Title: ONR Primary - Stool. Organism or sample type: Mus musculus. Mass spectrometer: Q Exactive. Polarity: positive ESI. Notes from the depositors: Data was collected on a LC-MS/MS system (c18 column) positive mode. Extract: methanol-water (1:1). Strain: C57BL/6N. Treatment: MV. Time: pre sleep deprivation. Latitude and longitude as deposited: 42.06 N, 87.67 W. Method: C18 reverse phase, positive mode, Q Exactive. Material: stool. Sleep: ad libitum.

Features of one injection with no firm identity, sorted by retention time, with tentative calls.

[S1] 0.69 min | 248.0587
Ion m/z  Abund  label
56.0499  4  C3H6N+ (loss of C6H8O5S)
70.0654  9  C4H8N+ (loss of C5H6O5S)
72.0811  6  C4H10N+ (loss of C5H4O5S)
80.0498  7  C5H6N+ (loss of C4H8O5S)
81.0336  9  C5H5O+ (loss of C4H9NO4S)
84.0809  12  C5H10N+ (loss of C4H4O5S)
84.9601  8
86.0968  20  C5H12N+ (loss of C4H2O5S)
96.8788  6
107.0486  5  C7H7O+ (loss of C2H7NO4S)
108.0897  5
120.0805  6  C8H10N+ (loss of CH4O5S)
138.0367  9  C7H8NS+ (loss of C2H6O5)
140.0163  5  C6H6NOS+ (loss of C3H8O4)
184.0419  36  C8H10NO2S+ (loss of CH2O2 + H2O)
186.0217  8  C7H8NO3S+ (loss of C2H6O2)
192.8885  5
192.9100  6
203.0813  9
230.0478  37  C9H12NO4S+ (loss of H2O)
248.0579  100  C9H14NO5S+ precursor
ID: Ion C9H14NO5S+, likely [M+H]+ of C9H13NO5S; structure open. Confidence 0.71.

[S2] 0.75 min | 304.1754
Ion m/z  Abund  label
84.0809  9  C5H10N+
86.0964  4  C5H12N+
98.0602  11  C5H8NO+
120.0805  4  C8H10N+ (loss of C7H12N4O2)
159.1125  22  C7H15N2O2+ (loss of C8H7N3)
200.1082  4
217.1339  27  C13H17N2O+ (loss of C2H5N3O)
245.1280  100  C14H17N2O2+ (loss of CH5N3)
287.1491  12  C15H19N4O2+ (loss of NH3)
304.1761  88  C15H22N5O2+ precursor
ID: [M+H]+ of C15H21N5O2; probably N=C(N)NCCCC1NC(=O)C(Cc2ccccc2)NC1=O or a near isomer. Likely class: Carboxylic acids and derivatives. Confidence 0.74.
Possible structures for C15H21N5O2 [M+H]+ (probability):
N=C(N)NCCCC1NC(=O)C(Cc2ccccc2)NC1=O: 0.74
other: 0.26

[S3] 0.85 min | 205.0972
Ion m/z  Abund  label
65.0324  6
83.1136  7
84.0444  8  C4H6NO+ (loss of C7H7NO)
120.0805  61  C8H10N+ (loss of C3H3NO2)
137.9537  7
138.0548  8  C7H8NO2+ (loss of C4H5N)
144.0813  10  C10H10N+ (loss of CH3NO2)
146.0598  72  C9H8NO+ (loss of C2H5NO)
159.0927  7
188.0704  100  C11H10NO2+ (loss of NH3)
205.0953  7  C11H13N2O2+ precursor
ID: [M+H]+ of C11H12N2O2, probably Tryptophan, NC(Cc1c[nH]c2ccccc12)C(=O)O. Likely class: Indoles and derivatives. Confidence 0.89.
Possible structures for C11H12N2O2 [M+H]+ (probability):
Tryptophan, NC(Cc1c[nH]c2ccccc12)C(=O)O: 0.89
other: 0.11

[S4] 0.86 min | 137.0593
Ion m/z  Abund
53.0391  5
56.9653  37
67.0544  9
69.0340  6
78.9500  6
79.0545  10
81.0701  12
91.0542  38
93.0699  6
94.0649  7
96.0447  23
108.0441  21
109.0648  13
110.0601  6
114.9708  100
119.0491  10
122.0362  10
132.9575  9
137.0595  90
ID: Composition C8H9O2+; not identified further.

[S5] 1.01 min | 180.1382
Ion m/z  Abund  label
93.0690  3  C7H9+ (loss of C4H9NO)
136.1121  19  C9H14N+ (loss of C2H4O)
180.1380  100  C11H18NO+ precursor
ID: Composition C11H18NO+; not identified further. This scan alone may not settle the call. Confidence 0.97.

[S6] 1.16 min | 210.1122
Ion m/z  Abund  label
69.0703  7  C5H9+ (loss of C6H7NO3)
70.0653  6  C4H8N+ (loss of C7H8O3)
84.0809  6  C5H10N+ (loss of C6H6O3)
84.9596  7
96.0443  89  C5H6NO+ (loss of C6H10O2)
151.0381  7  C8H7O3+ (loss of C3H9N)
172.7944  6
186.9648  9
187.0078  7
210.1125  100  C11H16NO3+ precursor
ID: Best ion formula, uncertain: C11H16NO3+. Confidence 0.58.
Possible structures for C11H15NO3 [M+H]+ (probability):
6-(4-oxo-1-pyridinyl)hexanoic acid, O=C(O)CCCCCn1ccc(=O)cc1: 0.11
6-pyridin-3-yloxyhexanoic acid, O=C(O)CCCCCOc1cccnc1: 0.05
other: 0.84

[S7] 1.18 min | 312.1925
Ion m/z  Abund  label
110.0712  13  C5H8N3+
156.0776  7
248.7949  7
266.1857  51  C14H24N3O2+ (loss of CH2O2)
312.1899  100  C15H26N3O4+ precursor
ID: Ion C15H26N3O4+, likely [M+H]+ of C15H25N3O4; structure open. Likely class: Carboxylic acids and derivatives. Confidence 0.75.

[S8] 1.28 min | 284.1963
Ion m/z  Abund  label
69.0705  5  C5H9+
84.0811  10  C5H10N+
110.0712  77  C5H8N3+ (loss of C9H18O3)
112.0876  8  C5H10N3+ (loss of C9H16O3)
156.0773  23  C6H10N3O2+ (loss of C8H16O)
225.0766  36
238.1913  52  C13H24N3O+ (loss of CH2O2)
239.2401  5
284.1966  100  C14H26N3O3+ precursor
ID: Best ion formula, uncertain: C14H26N3O3+. Likely class: Carboxylic acids and derivatives. Confidence 0.66.

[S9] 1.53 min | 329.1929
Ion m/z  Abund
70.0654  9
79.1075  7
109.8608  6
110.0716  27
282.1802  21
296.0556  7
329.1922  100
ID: By mass alone: 70.0654 C4H8N+.

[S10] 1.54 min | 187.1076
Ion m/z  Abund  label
70.0654  100  C4H8N+ (loss of C4H7NO3)
88.0218  19
142.0649  5
146.0602  15
170.0601  31
187.1091  7  C8H15N2O3+ precursor
ID: Tentatively H-pro-ala-oh, CC(NC(=O)C1CCCN1)C(=O)O or a related isomer (C8H14N2O3, [M+H]+). This scan alone may not settle the call. Confidence 0.56.
Possible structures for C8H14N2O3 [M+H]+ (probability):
H-pro-ala-oh, CC(NC(=O)C1CCCN1)C(=O)O: 0.56
other: 0.44

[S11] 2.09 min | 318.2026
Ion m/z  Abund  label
60.0449  8  C2H6NO+
70.0654  5  C4H8N+
72.0811  26  C4H10N+
84.0809  5  C5H10N+
86.0965  36  C5H12N+
87.0552  7  C3H7N2O+
114.0917  6  C6H12NO+
159.1127  78  C7H15N2O2+ (loss of C7H13NO3)
173.1283  100  C8H17N2O2+ (loss of C6H11NO3)
187.1074  17  C8H15N2O3+ (loss of C6H13NO2)
201.1239  18  C9H17N2O3+ (loss of C5H11NO2)
259.1202  7
277.1295  25
302.1253  24
ID: Tentatively Ser-Val-Leu, CC(C)CC(NC(=O)C(NC(=O)C(N)CO)C(C)C)C(=O)O or a related isomer (C14H27N3O5, [M+H]+). Likely class: Carboxylic acids and derivatives. Confidence 0.51.
Possible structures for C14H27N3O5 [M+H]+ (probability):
Ser-Val-Ile, CCC(C)C(NC(=O)C(NC(=O)C(N)CO)C(C)C)C(=O)O: 0.20
Ser-Val-Leu, CC(C)CC(NC(=O)C(NC(=O)C(N)CO)C(C)C)C(=O)O: 0.15
Ser-Leu-Val, CC(C)CC(NC(=O)C(N)CO)C(=O)NC(C(=O)O)C(C)C: 0.07
other: 0.58

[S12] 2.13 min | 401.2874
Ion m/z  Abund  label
52.9830  5
60.0560  9
70.0654  45  C4H8N+
78.8809  5
84.0814  9  C5H10N+
86.0966  9  C5H12N+
110.0711  11  C5H8N3+
112.0870  20  C5H10N3+
157.1084  22  C6H13N4O+
183.1485  12  C10H19N2O+
225.1712  34  C11H21N4O+ (loss of C7H16N2O3)
235.7366  6
271.1771  8  C12H23N4O3+ (loss of C6H14N2O)
288.2029  24  C12H26N5O3+ (loss of C6H11NO)
316.6707  6
401.2867  100  C18H37N6O4+ precursor
ID: Tentatively Arg-Ile-Ile, CCC(C)C(NC(=O)C(NC(=O)C(N)CCCN=C(N)N)C(C)CC)C(=O)O or a related isomer (C18H36N6O4, [M+H]+). Likely class: Polypeptides. Confidence 0.52.
Possible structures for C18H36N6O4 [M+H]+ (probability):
Arg-Ile-Ile, CCC(C)C(NC(=O)C(NC(=O)C(N)CCCN=C(N)N)C(C)CC)C(=O)O: 0.10
Arg-Leu-Leu, CC(C)CC(NC(=O)C(CC(C)C)NC(=O)C(N)CCCN=C(N)N)C(=O)O: 0.05
Arg-Leu-Ile, CCC(C)C(NC(=O)C(CC(C)C)NC(=O)C(N)CCCN=C(N)N)C(=O)O: 0.04
other: 0.81

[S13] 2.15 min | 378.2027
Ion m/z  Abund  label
70.0654  100  C4H8N+
136.0757  43  C8H10NO+
215.1391  99  C10H19N2O3+ (loss of C9H9NO2)
216.1428  7
233.1280  13  C13H17N2O2+ (loss of C6H11NO3)
261.1230  11  C14H17N2O3+ (loss of C5H11NO2)
378.2018  9  C19H28N3O5+ precursor
ID: Tentatively Tyr-Pro-Val, CC(C)C(NC(=O)C1CCCN1C(=O)C(N)Cc1ccc(O)cc1)C(=O)O or a related isomer (C19H27N3O5, [M+H]+). Likely class: Carboxylic acids and derivatives. Confidence 0.70.
Possible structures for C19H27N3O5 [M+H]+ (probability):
Tyr-Pro-Val, CC(C)C(NC(=O)C1CCCN1C(=O)C(N)Cc1ccc(O)cc1)C(=O)O: 0.70
other: 0.30

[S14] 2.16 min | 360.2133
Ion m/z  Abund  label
57.0135  4
70.0655  6  C4H8N+
72.0810  79  C4H10N+
84.0443  17  C4H6NO+
84.0808  10  C5H10N+
86.0965  100  C5H12N+
102.0551  12  C4H8NO2+
116.0712  6  C5H10NO2+
118.0862  84  C5H12NO2+
129.0659  7  C5H9N2O2+
139.0206  5
170.1182  6  C9H16NO2+ (loss of C7H14N2O4)
197.1281  71  C10H17N2O2+ (loss of C6H13NO4)
215.1390  74  C10H19N2O3+ (loss of C6H11NO3)
225.1235  7  C11H17N2O3+ (loss of C5H13NO3)
243.1340  10  C11H19N2O4+ (loss of C5H11NO2)
ID: Tentatively Glu-Ile-Val, CCC(C)C(NC(=O)C(N)CCC(=O)O)C(=O)NC(C(=O)O)C(C)C or a related isomer (C16H29N3O6, [M+H]+). Likely class: Polypeptides. Confidence 0.52.
Possible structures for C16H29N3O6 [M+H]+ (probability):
Glu-Ile-Val, CCC(C)C(NC(=O)C(N)CCC(=O)O)C(=O)NC(C(=O)O)C(C)C: 0.34
Glu-Leu-Val, CC(C)CC(NC(=O)C(N)CCC(=O)O)C(=O)NC(C(=O)O)C(C)C: 0.09
other: 0.57

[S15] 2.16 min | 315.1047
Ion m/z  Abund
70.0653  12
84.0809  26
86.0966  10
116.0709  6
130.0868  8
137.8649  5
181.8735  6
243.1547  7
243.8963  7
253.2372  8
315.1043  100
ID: By mass alone: 116.0709 C5H10NO2+, 86.0966 C5H12N+, 84.0809 C5H10N+, 70.0653 C4H8N+.
